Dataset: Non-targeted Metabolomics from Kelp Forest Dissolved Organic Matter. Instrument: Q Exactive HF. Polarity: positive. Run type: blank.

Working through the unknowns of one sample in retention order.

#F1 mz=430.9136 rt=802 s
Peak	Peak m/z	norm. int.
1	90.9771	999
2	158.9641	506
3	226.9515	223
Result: Likely salt cluster ion: C6H6O12Na7+.

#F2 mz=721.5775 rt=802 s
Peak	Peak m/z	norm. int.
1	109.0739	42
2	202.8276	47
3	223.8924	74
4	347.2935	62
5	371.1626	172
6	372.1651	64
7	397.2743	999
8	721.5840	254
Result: Best ion formula, uncertain: C42H82NaO5S+. Another ion of the same compound would help confirm this.

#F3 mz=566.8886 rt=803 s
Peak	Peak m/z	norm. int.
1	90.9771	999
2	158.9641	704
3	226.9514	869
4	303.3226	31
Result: Reads as inorganic or metal-containing ion.

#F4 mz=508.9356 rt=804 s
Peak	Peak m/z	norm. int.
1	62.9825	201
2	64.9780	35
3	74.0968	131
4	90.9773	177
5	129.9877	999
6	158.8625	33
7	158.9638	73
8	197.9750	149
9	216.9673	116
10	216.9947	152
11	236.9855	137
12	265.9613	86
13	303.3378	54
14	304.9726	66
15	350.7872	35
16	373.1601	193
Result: Reads as inorganic or metal-containing ion.

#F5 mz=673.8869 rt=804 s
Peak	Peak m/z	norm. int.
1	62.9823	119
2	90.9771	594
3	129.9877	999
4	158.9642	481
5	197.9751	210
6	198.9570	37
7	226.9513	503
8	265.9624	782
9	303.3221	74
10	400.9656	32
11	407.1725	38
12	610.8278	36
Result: Reads as inorganic or metal-containing ion.

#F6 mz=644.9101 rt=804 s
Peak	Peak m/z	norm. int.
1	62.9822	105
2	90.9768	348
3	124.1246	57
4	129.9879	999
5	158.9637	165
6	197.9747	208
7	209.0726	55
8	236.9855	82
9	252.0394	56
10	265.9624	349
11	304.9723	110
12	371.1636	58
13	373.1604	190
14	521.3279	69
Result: Reads as inorganic or metal-containing ion.

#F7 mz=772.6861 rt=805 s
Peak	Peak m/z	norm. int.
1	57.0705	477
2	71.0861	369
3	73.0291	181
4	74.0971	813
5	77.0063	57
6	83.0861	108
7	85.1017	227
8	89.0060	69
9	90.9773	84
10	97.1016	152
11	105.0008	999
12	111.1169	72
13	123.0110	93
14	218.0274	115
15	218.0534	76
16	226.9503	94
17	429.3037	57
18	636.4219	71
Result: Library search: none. Formula: undetermined.

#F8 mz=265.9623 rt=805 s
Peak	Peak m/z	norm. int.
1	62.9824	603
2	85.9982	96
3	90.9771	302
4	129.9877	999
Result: Reads as inorganic or metal-containing ion.
